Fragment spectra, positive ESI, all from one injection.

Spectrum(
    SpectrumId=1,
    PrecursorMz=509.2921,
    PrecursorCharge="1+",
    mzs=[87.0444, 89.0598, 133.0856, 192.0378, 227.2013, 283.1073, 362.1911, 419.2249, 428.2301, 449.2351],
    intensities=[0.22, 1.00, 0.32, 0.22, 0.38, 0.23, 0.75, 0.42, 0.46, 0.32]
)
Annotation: Small ions: 89.0598 C4H9O2+, 87.0444 C4H7O2+. Commonly read as 89.0598 (polyethylene glycol unit), though other structures fit. RT = 3.2 min

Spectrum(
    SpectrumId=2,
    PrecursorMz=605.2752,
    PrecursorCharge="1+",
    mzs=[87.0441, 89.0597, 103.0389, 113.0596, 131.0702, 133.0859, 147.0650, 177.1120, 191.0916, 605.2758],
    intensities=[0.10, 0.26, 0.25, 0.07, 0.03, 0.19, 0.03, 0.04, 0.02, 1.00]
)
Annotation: Small ions: 131.0702 C6H11O3+, 113.0596 C6H9O2+, 103.0389 C4H7O3+, 89.0597 C4H9O2+, 87.0441 C4H7O2+. Commonly read as 89.0597 (polyethylene glycol unit), though other structures fit. Candidate ion formulas, none certain: C35H41O9+ (score 0.48, explains 91%); C23H45N2O16+ (score 0.22, explains 91%). RT = 3.0 min

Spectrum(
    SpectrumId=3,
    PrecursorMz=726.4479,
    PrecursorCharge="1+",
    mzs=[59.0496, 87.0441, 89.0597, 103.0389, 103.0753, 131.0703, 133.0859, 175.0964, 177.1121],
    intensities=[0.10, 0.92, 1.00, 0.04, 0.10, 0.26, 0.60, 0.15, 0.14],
    assignment=["C3H7O+", "C4H7O2+", "C4H9O2+", "C4H7O3+", "C5H11O2+", "C6H11O3+", "", "C8H15O4+", "C8H17O4+"]
)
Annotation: Likely formula C31H64O17 ([M+NH4]+, ion C31H68NO17+). RT = 3.2 min

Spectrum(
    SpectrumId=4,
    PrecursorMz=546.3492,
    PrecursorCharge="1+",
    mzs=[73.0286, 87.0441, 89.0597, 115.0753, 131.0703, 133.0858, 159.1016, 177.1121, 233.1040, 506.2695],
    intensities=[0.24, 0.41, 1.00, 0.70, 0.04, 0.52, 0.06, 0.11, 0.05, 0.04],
    assignment=["C3H5O2+", "C4H7O2+", "C4H9O2+", "C6H11O2+", "C6H11O3+", "", "C8H15O3+", "C8H17O4+", "", ""]
)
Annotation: Tentatively C=COCCOCCOCCOCCOCCOCCOCCOCCOCCOCCOCCO (C24H48O12, [M+NH4]+). RT = 3.3 min.
Possible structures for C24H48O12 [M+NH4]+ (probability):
C=COCCOCCOCCOCCOCCOCCOCCOCCOCCOCCOCCO: 53%
other: 47%

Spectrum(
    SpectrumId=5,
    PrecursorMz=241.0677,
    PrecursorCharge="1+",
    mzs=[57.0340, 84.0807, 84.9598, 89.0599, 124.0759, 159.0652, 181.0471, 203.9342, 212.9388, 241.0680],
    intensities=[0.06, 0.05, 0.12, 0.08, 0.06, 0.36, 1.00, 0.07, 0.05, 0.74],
    assignment=["C3H5O+", "", "", "C4H9O2+", "", "C7H11O4+", "C7H10NaO4+", "", "", "C9H14NaO6+ precursor"]
)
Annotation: [M+Na]+ of C9H14O6; a weak lead is triacetin, CC(=O)OCC(COC(C)=O)OC(C)=O or something close to it. This scan alone may not settle the call. RT = 2.8 min.
Possible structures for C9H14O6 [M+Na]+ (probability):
triacetin, CC(=O)OCC(COC(C)=O)OC(C)=O: 29%
3,3-diacetyloxypropyl acetate, CC(=O)OCCC(OC(C)=O)OC(C)=O: 4%
dimethyl 3-acetyloxypentanedioate, COC(=O)CC(CC(=O)OC)OC(C)=O: 3%
other: 64%

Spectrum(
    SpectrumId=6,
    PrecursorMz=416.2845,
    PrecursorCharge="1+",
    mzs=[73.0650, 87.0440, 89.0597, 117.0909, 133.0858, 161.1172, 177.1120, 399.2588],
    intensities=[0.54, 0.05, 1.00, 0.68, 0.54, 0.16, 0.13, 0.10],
    assignment=["C4H9O+ from *CCOCC", "C4H7O2+", "C4H9O2+", "C6H13O2+ from *CCOCCOCC", "", "C8H17O3+ from *CCOCCOCCOCC", "C8H17O4+", "C18H39O9+"]
)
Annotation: Likely 3,6,9,12,15,18,21,24-octaoxahexacosan-1-ol, CCOCCOCCOCCOCCOCCOCCOCCOCCO (C18H38O9, [M+NH4]+). RT = 3.0 min.
Possible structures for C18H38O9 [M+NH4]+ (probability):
3,6,9,12,15,18,21,24-octaoxahexacosan-1-ol, CCOCCOCCOCCOCCOCCOCCOCCOCCO: 74%
other: 26%

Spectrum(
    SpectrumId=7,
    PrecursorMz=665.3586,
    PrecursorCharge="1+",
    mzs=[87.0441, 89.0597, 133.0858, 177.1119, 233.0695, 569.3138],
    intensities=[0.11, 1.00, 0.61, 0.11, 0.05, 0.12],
    assignment=["C4H7O2+", "C4H9O2+", "", "C8H17O4+", "", ""]
)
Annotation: Likely formula C28H56O17 ([M+H]+, ion C28H57O17+). RT = 2.7 min.
Possible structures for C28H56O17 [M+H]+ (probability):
OCCOCCOCCOCCOCCOCCOCCOCCOCCOCCOCCOC1OC(CO)C(O)C(O)C1O (in silico): 15%
other: 85%

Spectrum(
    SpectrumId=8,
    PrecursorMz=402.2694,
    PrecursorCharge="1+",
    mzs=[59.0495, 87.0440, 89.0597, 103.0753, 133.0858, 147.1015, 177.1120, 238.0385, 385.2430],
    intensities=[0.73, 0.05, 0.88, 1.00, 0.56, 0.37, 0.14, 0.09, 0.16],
    assignment=["C3H7O+", "C4H7O2+", "C4H9O2+", "C5H11O2+", "", "C7H15O3+", "C8H17O4+", "", "C17H37O9+"]
)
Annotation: Tentatively COCCOCCOCCOCCOCCOCCOCCOCCO (C17H36O9, [M+NH4]+). RT = 2.8 min.
Possible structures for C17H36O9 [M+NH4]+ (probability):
COCCOCCOCCOCCOCCOCCOCCOCCO: 70%
other: 30%

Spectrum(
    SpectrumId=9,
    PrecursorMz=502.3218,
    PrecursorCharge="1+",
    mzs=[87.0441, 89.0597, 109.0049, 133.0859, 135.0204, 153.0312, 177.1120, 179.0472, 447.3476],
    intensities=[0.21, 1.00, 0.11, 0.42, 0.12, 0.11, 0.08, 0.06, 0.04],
    assignment=["C4H7O2+", "C4H9O2+", "", "", "", "", "C8H17O4+", "", ""]
)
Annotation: Ion formula C22H48NO11+; adduct and structure open. Likely class: Organooxygen compounds. RT = 3.1 min.
Possible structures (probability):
NCCOCCOCCOCCOCCOCCOCCOCCOCCOCCOCCO as [M+H]+: 24%
C=COCCOCCOCCOCCOCCOCCOCCOCCOCCOCCO as [M+NH4]+: 16%
CC(C)(C)OC(=O)COCCOCCOCCOCCOCCOCCOCCOCCO as [M+NH4]+: 4%
CCOCCOCCOCCOCCOCCOCCOCCOCCOCCOC(C)=O as [M+NH4]+: 4%
CCOCCOCCOCCOCCOCCOCCOCCOCCOCCC(=O)OC as [M+NH4]+: 3%
other: 49%

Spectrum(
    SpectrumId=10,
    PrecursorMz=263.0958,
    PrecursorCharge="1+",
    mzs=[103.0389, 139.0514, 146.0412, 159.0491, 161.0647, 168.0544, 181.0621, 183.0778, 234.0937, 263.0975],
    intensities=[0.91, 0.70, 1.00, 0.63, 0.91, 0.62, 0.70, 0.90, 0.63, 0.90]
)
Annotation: Small ions: 103.0389 C4H7O3+. RT = 2.8 min

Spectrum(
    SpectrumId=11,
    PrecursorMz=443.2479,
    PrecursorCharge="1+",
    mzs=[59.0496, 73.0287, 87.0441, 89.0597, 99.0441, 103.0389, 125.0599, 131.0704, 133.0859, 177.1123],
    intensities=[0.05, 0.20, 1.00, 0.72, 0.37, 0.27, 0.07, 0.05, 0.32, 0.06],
    assignment=["C3H7O+", "C3H5O2+", "C4H7O2+", "C4H9O2+", "C5H7O2+", "C4H7O3+", "C7H9O2+", "C6H11O3+", "", "C8H17O4+"]
)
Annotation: Tentative composition C19H39O11+. Another ion of the same compound would help confirm this. RT = 3.0 min

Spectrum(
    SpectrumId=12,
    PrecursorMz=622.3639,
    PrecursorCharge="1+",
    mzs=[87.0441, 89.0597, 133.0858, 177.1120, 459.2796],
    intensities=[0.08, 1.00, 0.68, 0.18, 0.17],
    assignment=["C4H7O2+", "C4H9O2+", "", "C8H17O4+", "C20H43O11+"]
)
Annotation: Likely formula C26H52O15 ([M+NH4]+, ion C26H56NO15+). Likely class: Organooxygen compounds. RT = 2.8 min.
Possible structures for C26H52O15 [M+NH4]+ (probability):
CC1OC(OCCOCCOCCOCCOCCOCCOCCOCCOCCOCCO)C(O)C(O)C1O (in silico): 10%
OCCOCCOCCOCCOCCOCCOCCOCCOCCOCCOC1CC(O)C(O)C(CO)O1 (in silico): 3%
other: 87%

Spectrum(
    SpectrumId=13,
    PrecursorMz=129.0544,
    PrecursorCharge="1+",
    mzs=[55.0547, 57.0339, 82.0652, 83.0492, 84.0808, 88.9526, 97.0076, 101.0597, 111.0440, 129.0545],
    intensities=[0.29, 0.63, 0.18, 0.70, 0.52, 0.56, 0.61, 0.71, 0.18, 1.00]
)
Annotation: Precursor loses H2O to 111.0440, CO to 101.0597, CH2O2 to 83.0492, C2H2O3 to 55.0547. Small ions: 111.0440 C6H7O2+, 101.0597 C5H9O2+, 83.0492 C5H7O+, 57.0339 C3H5O+, 55.0547 C4H7+. RT = 2.9 min

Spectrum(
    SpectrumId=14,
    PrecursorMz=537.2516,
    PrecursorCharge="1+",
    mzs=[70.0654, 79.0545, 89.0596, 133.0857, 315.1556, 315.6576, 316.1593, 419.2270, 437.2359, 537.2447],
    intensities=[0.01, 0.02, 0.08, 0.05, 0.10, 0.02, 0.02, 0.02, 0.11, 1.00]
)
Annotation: Small ions: 89.0596 C4H9O2+, 79.0545 C6H7+, 70.0654 C4H8N+. Commonly read as 89.0596 (polyethylene glycol unit), though other structures fit. RT = 3.0 min

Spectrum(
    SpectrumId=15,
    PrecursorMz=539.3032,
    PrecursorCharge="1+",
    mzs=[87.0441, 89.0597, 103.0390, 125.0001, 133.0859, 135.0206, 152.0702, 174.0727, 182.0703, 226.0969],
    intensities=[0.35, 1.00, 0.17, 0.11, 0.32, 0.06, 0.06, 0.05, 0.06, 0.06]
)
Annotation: Small ions: 152.0702 C8H10NO2+, 103.0390 C4H7O3+, 89.0597 C4H9O2+, 87.0441 C4H7O2+. Commonly read as 89.0597 (polyethylene glycol unit), though other structures fit. RT = 3.1 min

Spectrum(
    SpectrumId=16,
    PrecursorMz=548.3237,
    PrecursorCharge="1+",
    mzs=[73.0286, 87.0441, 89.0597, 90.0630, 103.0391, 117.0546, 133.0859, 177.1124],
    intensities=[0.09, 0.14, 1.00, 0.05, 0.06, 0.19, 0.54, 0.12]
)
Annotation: Small ions: 117.0546 C5H9O3+, 103.0391 C4H7O3+, 89.0597 C4H9O2+, 87.0441 C4H7O2+, 73.0286 C3H5O2+. Commonly read as 89.0597 (polyethylene glycol unit), though other structures fit. Candidate ion formulas, none certain: C27H50NO8S+ (score 0.46, explains 84%). RT = 3.0 min

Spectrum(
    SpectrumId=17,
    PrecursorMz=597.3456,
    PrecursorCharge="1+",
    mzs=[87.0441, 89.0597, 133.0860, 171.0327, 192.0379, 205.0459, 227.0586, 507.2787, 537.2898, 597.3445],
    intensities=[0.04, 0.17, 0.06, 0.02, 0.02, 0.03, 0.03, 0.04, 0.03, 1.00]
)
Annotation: Small ions: 89.0597 C4H9O2+, 87.0441 C4H7O2+. Commonly read as 89.0597 (polyethylene glycol unit), though other structures fit. RT = 3.4 min

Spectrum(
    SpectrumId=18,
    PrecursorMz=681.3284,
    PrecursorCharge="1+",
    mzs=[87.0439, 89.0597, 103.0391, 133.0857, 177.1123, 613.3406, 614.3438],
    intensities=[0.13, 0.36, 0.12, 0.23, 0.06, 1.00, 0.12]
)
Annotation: Small ions: 103.0391 C4H7O3+, 89.0597 C4H9O2+, 87.0439 C4H7O2+. Commonly read as 89.0597 (polyethylene glycol unit), though other structures fit. Candidate ion formulas, none certain: C35H53O11S+ (score 0.12, explains 85%). RT = 3.1 min

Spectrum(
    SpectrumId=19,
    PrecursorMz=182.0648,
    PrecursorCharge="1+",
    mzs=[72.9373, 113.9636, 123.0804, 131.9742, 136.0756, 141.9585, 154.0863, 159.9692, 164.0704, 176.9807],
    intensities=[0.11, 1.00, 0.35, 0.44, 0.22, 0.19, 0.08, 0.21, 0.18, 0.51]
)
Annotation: Small ions: 136.0756 C8H10NO+, 123.0804 C8H11O+. Commonly read as 136.0756 (tyrosine immonium), though other structures fit. RT = 3.1 min

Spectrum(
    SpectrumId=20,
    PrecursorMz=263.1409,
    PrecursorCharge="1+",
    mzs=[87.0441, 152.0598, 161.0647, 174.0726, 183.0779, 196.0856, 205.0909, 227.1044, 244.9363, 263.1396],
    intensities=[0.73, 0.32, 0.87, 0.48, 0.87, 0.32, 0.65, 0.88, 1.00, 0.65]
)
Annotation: Small ions: 87.0441 C4H7O2+. RT = 2.9 min

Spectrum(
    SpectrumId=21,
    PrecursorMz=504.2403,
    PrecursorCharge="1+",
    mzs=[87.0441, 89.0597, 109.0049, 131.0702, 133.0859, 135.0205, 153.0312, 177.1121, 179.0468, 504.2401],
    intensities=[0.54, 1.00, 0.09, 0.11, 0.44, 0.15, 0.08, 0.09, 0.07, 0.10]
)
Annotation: Small ions: 131.0702 C6H11O3+, 89.0597 C4H9O2+, 87.0441 C4H7O2+. Commonly read as 89.0597 (polyethylene glycol unit), though other structures fit. RT = 3.2 min

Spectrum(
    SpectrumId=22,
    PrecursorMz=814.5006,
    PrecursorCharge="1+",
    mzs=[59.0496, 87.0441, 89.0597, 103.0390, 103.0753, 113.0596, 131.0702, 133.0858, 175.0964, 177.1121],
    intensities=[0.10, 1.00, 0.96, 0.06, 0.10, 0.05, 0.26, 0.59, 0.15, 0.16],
    assignment=["C3H7O+", "C4H7O2+", "C4H9O2+", "C4H7O3+", "C5H11O2+", "C6H9O2+", "C6H11O3+", "", "C8H15O4+", "C8H17O4+"]
)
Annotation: Likely formula C35H72O19 ([M+NH4]+, ion C35H76NO19+). This scan alone may not settle the call. RT = 3.4 min.
Possible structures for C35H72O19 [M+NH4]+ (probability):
OCCOCCOCCOCCOCCOCCOCCOCCOCCOCCOCCOCCOCCOCCOCCOCCOCC(O)CO (in silico): 6%
OCCOCCOCCOCCOCC(COCCOCCOCCO)(COCCOCCOCCOCCO)COCCOCCOCCOCCO: 4%
other: 90%

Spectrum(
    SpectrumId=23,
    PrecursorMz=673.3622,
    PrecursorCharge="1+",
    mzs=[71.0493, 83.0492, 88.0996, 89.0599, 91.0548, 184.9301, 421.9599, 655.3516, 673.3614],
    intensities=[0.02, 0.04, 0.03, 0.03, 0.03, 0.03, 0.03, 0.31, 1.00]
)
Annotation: Precursor loses H2O to 655.3516. Small ions: 91.0548 C7H7+, 89.0599 C4H9O2+, 83.0492 C5H7O+, 71.0493 C4H7O+. Candidate ion formulas, none certain: C43H49N2O5+ (score 0.15, explains 82%). RT = 3.0 min

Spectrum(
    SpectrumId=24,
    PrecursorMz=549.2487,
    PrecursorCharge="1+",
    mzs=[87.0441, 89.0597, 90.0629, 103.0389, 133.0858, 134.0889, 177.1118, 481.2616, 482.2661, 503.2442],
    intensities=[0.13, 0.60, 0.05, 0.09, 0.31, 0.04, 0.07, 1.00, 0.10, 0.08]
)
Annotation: Small ions: 103.0389 C4H7O3+, 89.0597 C4H9O2+, 87.0441 C4H7O2+. Commonly read as 89.0597 (polyethylene glycol unit), though other structures fit. RT = 2.8 min

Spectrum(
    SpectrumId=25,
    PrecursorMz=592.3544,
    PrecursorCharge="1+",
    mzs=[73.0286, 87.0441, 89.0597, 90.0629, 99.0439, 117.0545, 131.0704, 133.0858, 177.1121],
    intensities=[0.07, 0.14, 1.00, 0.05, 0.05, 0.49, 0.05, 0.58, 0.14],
    assignment=["C3H5O2+", "C4H7O2+", "C4H9O2+ from *CCOCCO", "", "C5H7O2+", "C5H9O3+", "C6H11O3+", "", "C8H17O4+ from *CCOCCOCCOCCO"]
)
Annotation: Likely COC(=O)COCCOCCOCCOCCOCCOCCOCCOCCOCCOCCOCCO (C25H50O14, [M+NH4]+). RT = 3.1 min.
Possible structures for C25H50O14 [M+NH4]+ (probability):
COC(=O)COCCOCCOCCOCCOCCOCCOCCOCCOCCOCCOCCO: 72%
other: 28%

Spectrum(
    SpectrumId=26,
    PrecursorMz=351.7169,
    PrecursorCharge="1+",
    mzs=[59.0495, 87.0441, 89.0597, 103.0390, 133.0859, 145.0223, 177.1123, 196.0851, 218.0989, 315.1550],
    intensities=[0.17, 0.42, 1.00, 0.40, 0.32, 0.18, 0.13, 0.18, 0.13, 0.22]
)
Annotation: Small ions: 103.0390 C4H7O3+, 89.0597 C4H9O2+, 87.0441 C4H7O2+, 59.0495 C3H7O+. Commonly read as 89.0597 (polyethylene glycol unit), though other structures fit. RT = 3.1 min

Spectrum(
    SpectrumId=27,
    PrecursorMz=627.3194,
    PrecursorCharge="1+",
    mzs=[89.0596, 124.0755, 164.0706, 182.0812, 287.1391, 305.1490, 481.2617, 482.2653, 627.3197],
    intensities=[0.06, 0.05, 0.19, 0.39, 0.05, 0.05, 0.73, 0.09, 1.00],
    assignment=["C4H9O2+", "", "", "", "", "", "C20H42NaO11+", "", "C26H52NaO15+ precursor"]
)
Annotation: Likely formula C26H52O15 ([M+Na]+, ion C26H52NaO15+). Another ion of the same compound would help confirm this. RT = 2.8 min

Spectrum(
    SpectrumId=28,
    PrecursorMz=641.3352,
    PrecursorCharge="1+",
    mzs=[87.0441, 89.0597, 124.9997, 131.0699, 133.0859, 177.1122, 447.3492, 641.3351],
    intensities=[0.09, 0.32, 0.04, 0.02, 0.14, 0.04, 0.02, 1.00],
    assignment=["C4H7O2+", "C4H9O2+", "", "C6H11O3+", "", "C8H17O4+", "", "C27H54NaO15+ precursor"]
)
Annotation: Tentative composition C27H54NaO15+. Another ion of the same compound would help confirm this. RT = 3.3 min

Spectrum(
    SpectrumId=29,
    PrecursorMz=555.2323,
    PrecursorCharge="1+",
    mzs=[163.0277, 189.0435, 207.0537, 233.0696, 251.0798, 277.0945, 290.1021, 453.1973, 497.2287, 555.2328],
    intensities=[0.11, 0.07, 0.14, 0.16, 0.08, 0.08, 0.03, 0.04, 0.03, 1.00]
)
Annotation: No annotation. RT = 2.9 min

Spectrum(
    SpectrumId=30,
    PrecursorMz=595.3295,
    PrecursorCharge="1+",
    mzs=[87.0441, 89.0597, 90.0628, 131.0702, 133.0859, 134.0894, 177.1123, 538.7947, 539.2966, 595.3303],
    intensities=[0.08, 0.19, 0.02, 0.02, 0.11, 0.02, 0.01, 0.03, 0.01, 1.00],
    assignment=["C4H7O2+", "C4H9O2+", "", "C6H11O3+", "", "", "C8H17O4+", "", "", "C26H52NaO13+ precursor"]
)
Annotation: Likely formula C26H52O13 ([M+Na]+, ion C26H52NaO13+). Another ion of the same compound would help confirm this. RT = 3.4 min

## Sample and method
Source: Homo sapiens
MS platform: Q Exactive
Study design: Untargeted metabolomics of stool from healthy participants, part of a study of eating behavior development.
Extract: ethanol-water (9:1)
Material: stool
Method: C18 RP-UHPLC, Q Exactive, positive mode
Clinical group: healthy
Title: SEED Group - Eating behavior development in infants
Tags: Metabolomics
